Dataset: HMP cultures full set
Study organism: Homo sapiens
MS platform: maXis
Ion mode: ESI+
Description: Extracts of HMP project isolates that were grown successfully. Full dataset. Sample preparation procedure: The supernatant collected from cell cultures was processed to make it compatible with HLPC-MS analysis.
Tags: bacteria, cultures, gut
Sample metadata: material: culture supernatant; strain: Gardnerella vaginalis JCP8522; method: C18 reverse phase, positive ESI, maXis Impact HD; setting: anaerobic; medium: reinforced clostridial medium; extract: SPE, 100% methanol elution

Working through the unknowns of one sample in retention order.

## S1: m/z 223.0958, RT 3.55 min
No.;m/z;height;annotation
1;120.088;65;
2;120.985;84;
3;121.029;255;C7H5O2+
4;129.054;125;C6H9O3+ (C6H6O lost)
5;149.024;1000;C8H5O3+ (C4H10O lost)
6;160.027;72;
7;164.875;133;
8;168.037;53;
9;177.057;205;
10;181.018;91;
11;181.101;266;
12;186.052;61;
13;192.093;221;
14;202.132;106;
15;217.002;160;
Ion C12H15O4+, likely [M+H]+ of C12H14O4; structure open.
Ranked candidates for C12H14O4 [M+H]+: 0.34 Diethyl phthalate, CCOC(=O)c1ccccc1C(=O)OCC; 0.04 Monobutyl phthalate, CCCCOC(=O)c1ccccc1C(=O)O; 0.62 other

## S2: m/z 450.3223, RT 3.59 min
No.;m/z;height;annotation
1;76.041;125;
2;111.042;56;
3;119.085;107;C9H11+
4;131.084;56;
5;133.098;75;
6;135.115;69;
7;147.120;59;
8;149.136;85;
9;160.027;69;
10;161.138;56;
11;175.003;61;
12;175.136;61;
13;178.135;56;
14;191.084;72;C15H11+
15;193.092;91;
16;201.164;99;C15H21+
17;208.050;75;
18;215.187;72;
19;229.197;67;
20;233.092;56;
21;241.106;85;C12H17O5+
22;243.213;75;
23;250.146;80;
24;253.086;85;
25;272.239;80;C19H30N+
26;308.201;56;
27;321.256;96;C24H33+
28;335.877;67;
29;339.245;96;
30;339.277;67;
31;342.005;96;
32;368.999;85;
33;371.204;61;
34;414.303;1000;C26H40NO3+ (2 H2O lost)
35;415.306;264;
36;417.330;83;
Likely glycodeoxycholic acid, CC(CCC(=O)NCC(=O)O)C1CCC2C3CCC4CC(O)CCC4(C)C3CC(O)C12C or a close isomer (C26H43NO5, [M+H]+).
Ranked candidates for C26H43NO5 [M+H]+: 0.34 glycodeoxycholic acid, CC(CCC(=O)NCC(=O)O)C1CCC2C3CCC4CC(O)CCC4(C)C3CC(O)C12C; 0.04 Glycohyodeoxycholic acid, CC(CCC(=O)NCC(=O)O)C1CCC2C3CC(O)C4CC(O)CCC4(C)C3CCC12C; 0.62 other

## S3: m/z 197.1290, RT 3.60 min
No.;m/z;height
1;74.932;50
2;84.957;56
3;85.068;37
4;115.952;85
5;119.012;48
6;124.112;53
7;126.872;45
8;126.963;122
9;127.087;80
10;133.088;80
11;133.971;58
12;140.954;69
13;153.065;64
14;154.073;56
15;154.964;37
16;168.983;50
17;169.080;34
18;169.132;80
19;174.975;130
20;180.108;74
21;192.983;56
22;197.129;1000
Ion formula probably C10H17N2O2+. This scan alone may not settle the call.

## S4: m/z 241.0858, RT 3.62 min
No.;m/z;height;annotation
1;105.034;46;C7H5O+
2;124.994;27;
3;135.082;45;
4;142.088;26;
5;145.055;29;
6;152.065;184;
7;153.068;78;
8;154.042;30;
9;154.074;29;
10;176.014;29;
11;179.059;26;
12;181.079;56;
13;185.976;39;
14;194.158;39;
15;197.011;36;
16;198.993;36;
17;199.099;35;
18;209.060;1000;C14H9O2+ (CH4O lost)
19;210.059;108;
20;211.066;33;
Ion formula C15H13O3+; adduct and structure open. This scan alone may not settle the call.

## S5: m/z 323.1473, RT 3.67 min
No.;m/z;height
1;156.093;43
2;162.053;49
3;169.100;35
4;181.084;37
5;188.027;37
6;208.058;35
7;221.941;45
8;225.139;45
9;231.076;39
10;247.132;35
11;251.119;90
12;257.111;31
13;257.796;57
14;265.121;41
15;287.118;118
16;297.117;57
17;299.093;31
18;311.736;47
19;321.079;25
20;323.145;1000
Ion formula probably C15H24NaO6+. This ion alone may not settle the call.

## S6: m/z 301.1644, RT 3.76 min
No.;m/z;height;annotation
1;113.059;1000;C6H9O2+
2;120.883;76;
3;141.091;91;C8H13O2+
4;189.012;55;
5;212.909;73;
6;229.017;91;
7;229.992;62;
8;231.068;80;
9;235.989;73;
10;248.843;55;
11;263.734;105;
12;266.742;51;
13;282.163;65;
14;292.104;55;
15;299.176;58;
Ion formula probably C15H25O6+. This ion alone may not settle the call.

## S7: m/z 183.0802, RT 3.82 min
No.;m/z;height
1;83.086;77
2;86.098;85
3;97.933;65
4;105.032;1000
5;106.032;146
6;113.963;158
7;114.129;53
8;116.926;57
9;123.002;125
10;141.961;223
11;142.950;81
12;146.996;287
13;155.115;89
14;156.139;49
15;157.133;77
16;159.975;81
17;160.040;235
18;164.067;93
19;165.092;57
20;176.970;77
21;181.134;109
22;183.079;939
Tentatively Benzophenone, O=C(c1ccccc1)c1ccccc1 or a related isomer (C13H10O, [M+H]+).

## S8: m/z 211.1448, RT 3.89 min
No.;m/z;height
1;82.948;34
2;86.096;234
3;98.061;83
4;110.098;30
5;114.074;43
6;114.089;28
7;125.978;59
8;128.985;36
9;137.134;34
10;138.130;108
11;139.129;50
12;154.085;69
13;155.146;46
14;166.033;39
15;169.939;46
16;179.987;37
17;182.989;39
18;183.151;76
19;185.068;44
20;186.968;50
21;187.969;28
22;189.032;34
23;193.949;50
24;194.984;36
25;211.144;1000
Ion C11H19N2O2+, likely [M+H]+ of C11H18N2O2; structure open.

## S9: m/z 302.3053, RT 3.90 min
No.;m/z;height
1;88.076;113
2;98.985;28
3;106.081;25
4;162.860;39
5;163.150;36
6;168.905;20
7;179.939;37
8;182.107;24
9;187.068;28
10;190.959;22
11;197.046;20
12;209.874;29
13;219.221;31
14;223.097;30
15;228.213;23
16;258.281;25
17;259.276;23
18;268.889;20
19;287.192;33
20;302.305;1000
Ion formula C18H40NO2+; adduct and structure open.

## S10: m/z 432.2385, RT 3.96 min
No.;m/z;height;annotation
1;85.031;120;
2;91.056;98;
3;107.086;111;C8H11+
4;111.020;62;
5;111.042;115;
6;119.086;1000;C9H11+
7;120.091;157;
8;124.028;73;
9;129.055;253;C6H9O3+
10;133.060;51;
11;133.082;53;
12;134.070;155;
13;135.081;833;C9H11O+
14;135.967;53;
15;136.082;117;
16;139.112;62;C9H15O+
17;147.066;95;C6H11O4+
18;161.106;69;
19;166.040;67;
20;227.090;53;C11H15O5+
21;233.076;173;
22;247.023;62;C12H7O6+
23;268.974;49;
24;281.137;151;C15H21O5+
25;282.140;49;
26;299.835;51;
27;311.118;69;
28;318.075;78;
29;325.038;78;
30;329.167;73;
31;341.167;64;
32;370.111;51;
33;379.364;51;
34;415.216;113;
35;416.204;75;C23H30NO6+ (CH4 lost)
36;428.185;91;
Ion formula probably C24H34NO6+.

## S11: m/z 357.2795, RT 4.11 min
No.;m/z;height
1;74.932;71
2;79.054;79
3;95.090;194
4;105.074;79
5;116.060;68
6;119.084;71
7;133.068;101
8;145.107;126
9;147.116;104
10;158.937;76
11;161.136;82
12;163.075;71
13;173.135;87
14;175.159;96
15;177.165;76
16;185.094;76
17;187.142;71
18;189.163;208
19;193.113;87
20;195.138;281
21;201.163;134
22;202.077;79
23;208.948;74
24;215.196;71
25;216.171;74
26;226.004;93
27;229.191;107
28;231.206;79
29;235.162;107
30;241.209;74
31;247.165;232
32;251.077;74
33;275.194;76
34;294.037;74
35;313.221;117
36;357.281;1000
Ion formula probably C24H37O2+.

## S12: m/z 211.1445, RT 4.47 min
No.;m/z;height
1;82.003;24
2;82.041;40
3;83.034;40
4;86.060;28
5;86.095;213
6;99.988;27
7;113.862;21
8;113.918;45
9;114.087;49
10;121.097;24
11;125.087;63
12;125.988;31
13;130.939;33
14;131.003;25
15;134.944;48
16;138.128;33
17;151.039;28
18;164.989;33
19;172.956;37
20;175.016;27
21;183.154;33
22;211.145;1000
Ion C11H19N2O2+, likely [M+H]+ of C11H18N2O2; structure open.

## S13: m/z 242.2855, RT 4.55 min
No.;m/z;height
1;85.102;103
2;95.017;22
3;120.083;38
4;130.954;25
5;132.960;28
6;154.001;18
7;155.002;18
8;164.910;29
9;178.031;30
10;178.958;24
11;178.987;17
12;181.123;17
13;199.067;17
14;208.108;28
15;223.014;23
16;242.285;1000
Ion formula C16H36N+; adduct and structure open. This scan alone may not settle the call.

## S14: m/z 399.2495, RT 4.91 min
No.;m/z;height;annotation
1;83.086;57;C6H11+
2;84.090;77;
3;101.096;480;C6H13O+
4;102.094;90;
5;119.086;57;C9H11+
6;133.102;63;C10H13+
7;136.083;67;
8;143.009;183;
9;165.054;83;C9H9O3+
10;199.071;1000;C6H16O5P+
11;199.099;70;
12;200.074;113;
13;211.095;70;C11H15O4+
14;243.096;87;
15;247.100;50;
16;247.931;63;
17;254.992;100;
18;273.112;73;
19;299.159;737;C12H28O6P+
20;302.086;107;
21;303.093;63;
22;310.852;63;
23;322.809;107;
24;328.940;87;
25;334.084;77;
26;337.062;87;
27;338.055;87;
28;342.087;100;
29;343.191;80;
30;349.991;57;
31;356.156;60;
32;360.891;67;
33;364.862;70;
34;364.957;53;
35;381.131;83;
36;387.142;70;
[M+H]+ of C18H39O7P; best candidate, uncertain: Tri(butoxyethyl)phosphate, CCCCOCCOP(=O)(OCCOCCCC)OCCOCCCC.
Ranked candidates for C18H39O7P [M+H]+: 0.76 Tri(butoxyethyl)phosphate, CCCCOCCOP(=O)(OCCOCCCC)OCCOCCCC; 0.05 tris[1-(2-methylpropoxy)ethyl] phosphate, CC(C)COC(C)OP(=O)(OC(C)OCC(C)C)OC(C)OCC(C)C; 0.19 other

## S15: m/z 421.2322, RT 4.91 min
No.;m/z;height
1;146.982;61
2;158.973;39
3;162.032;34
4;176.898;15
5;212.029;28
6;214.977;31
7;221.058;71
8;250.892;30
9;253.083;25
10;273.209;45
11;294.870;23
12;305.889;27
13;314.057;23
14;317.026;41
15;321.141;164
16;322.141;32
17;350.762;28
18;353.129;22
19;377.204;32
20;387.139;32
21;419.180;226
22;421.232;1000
Ion formula C18H39NaO7P+; adduct and structure open.

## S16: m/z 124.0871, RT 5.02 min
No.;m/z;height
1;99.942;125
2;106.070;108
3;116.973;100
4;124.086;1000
Ion formula probably C6H10N3+.
